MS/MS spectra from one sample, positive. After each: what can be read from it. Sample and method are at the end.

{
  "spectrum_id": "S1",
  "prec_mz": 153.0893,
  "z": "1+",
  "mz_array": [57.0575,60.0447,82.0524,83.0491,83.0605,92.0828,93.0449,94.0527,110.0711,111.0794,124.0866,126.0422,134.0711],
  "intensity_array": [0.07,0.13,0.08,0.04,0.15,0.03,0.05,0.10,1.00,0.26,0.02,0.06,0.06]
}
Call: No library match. Formula: undetermined. Losses from the precursor: C2H2O to 111.0794. tR 17.2 min. Collision energy 40.

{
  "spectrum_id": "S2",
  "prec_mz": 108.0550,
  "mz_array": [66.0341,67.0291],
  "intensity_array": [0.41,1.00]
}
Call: The ion is C5H6N3+. A better scan would help confirm this. Estimated probability 0.95. The spectrum may be mixed. tR 17.3 min. Collision energy 40.
Peak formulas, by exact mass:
  66.0341 C4H4N+
  67.0291 C3H3N2+

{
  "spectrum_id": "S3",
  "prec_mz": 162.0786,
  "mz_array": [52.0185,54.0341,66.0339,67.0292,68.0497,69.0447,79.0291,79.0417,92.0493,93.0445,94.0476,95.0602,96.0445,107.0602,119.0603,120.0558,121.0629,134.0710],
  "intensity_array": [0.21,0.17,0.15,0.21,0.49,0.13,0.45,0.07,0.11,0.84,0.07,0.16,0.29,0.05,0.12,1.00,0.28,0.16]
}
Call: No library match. Formula: undetermined. The spectrum may be mixed. tR 17.4 min. Collision energy 40.

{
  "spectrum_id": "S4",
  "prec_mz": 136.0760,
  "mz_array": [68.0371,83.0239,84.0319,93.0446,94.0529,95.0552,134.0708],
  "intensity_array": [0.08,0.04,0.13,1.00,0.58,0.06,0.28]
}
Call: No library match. Formula: undetermined. The spectrum may be mixed. tR 17.3 min. Collision energy 40.

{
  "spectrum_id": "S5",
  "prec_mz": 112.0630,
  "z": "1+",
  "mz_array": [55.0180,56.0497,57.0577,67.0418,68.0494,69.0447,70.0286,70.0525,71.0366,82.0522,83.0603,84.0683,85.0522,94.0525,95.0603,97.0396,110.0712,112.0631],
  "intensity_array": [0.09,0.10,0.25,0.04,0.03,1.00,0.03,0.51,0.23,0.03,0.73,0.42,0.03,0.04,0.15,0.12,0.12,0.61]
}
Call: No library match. Formula: undetermined. Losses from the precursor: CO to 84.0683, C2H2O to 70.0525. tR 17.2 min. Collision energy 40.

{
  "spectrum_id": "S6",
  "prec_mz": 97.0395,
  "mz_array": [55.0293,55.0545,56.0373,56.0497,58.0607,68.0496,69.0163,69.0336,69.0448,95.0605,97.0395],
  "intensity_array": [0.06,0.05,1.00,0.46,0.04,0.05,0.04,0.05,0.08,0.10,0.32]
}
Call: Tentative composition C4H5N2O+. Estimated probability 0.72. tR 17.3 min. Collision energy 40.
Peak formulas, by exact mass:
  55.0293 C2H3N2+
  69.0448 C3H5N2+
  97.0395 C4H5N2O+ (precursor)

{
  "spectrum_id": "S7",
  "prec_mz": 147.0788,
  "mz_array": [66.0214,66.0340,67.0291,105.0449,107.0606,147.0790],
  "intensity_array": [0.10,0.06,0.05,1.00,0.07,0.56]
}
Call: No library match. Formula: undetermined. tR 17.3 min. Collision energy 40.

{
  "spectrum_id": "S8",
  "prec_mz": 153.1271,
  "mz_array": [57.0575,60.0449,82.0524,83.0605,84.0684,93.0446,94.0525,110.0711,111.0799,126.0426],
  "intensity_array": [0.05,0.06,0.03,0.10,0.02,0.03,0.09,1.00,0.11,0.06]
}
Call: The ion is C10H17O+. A better scan would help confirm this. Some main peaks are unassigned, so the spectrum may be mixed. The spectrum may be mixed. tR 17.3 min. Collision energy 40.

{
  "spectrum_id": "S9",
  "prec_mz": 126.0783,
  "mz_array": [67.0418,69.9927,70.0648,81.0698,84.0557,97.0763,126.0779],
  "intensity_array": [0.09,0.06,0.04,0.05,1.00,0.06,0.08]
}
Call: Ion C4H8N5+, likely [M+H]+ of C4H7N5; structure open. Estimated probability 0.72. The spectrum may be mixed. tR 17.3 min. Collision energy 40.
Peak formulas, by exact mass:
  84.0557 C3H6N3+
  126.0779 C4H8N5+ (precursor)
Candidates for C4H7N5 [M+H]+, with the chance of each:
  2,4,6-Triaminopyrimidine, Nc1cc(N)nc(N)n1: 0.15
  Acetoguanamine, Cc1nc(N)nc(N)n1: 0.08
  something else: 0.77

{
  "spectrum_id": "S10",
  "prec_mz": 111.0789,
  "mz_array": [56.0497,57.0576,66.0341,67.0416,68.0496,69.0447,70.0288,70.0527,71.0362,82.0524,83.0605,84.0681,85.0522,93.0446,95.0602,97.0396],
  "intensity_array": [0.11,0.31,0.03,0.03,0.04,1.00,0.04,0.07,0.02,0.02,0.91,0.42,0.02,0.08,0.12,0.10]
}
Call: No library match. Formula: undetermined. Losses from the precursor: HCN to 84.0681. The spectrum may be mixed. tR 17.3 min. Collision energy 40.

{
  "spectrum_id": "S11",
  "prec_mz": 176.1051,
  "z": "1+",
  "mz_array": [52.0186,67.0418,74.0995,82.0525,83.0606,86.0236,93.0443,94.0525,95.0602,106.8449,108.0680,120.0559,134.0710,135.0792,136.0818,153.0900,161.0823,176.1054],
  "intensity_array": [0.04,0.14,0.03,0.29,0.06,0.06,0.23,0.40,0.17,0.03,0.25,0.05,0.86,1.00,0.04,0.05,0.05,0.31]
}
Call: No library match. Formula: undetermined. tR 17.3 min. Collision energy 40.

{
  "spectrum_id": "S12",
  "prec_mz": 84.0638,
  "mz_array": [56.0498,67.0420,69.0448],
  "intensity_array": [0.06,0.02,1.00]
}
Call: Ion C4H7N2+, likely [M+H]+ of C4H6N2; structure open. What was isolated is the M+1 isotope of that ion. Estimated probability 0.86. The spectrum may be mixed. tR 17.3 min. Collision energy 40.

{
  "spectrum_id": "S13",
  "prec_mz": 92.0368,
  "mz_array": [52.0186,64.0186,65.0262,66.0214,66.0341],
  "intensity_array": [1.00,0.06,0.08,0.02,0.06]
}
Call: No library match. Formula: undetermined. tR 17.3 min. Collision energy 40.

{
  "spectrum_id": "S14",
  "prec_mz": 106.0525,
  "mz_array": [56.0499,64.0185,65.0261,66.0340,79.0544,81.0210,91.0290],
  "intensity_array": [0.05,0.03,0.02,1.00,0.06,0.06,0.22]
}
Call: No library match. Formula: undetermined. tR 17.4 min. Collision energy 40.

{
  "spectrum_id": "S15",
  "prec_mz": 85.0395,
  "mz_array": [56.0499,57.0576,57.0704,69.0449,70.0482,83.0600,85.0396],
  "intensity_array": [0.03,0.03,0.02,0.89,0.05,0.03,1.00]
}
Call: Tentative composition C3H5N2O+. tR 17.3 min. Collision energy 40.

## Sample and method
Source: Canis lupus familiaris
MS platform: Thermo Q Exactive Orbitrap
Run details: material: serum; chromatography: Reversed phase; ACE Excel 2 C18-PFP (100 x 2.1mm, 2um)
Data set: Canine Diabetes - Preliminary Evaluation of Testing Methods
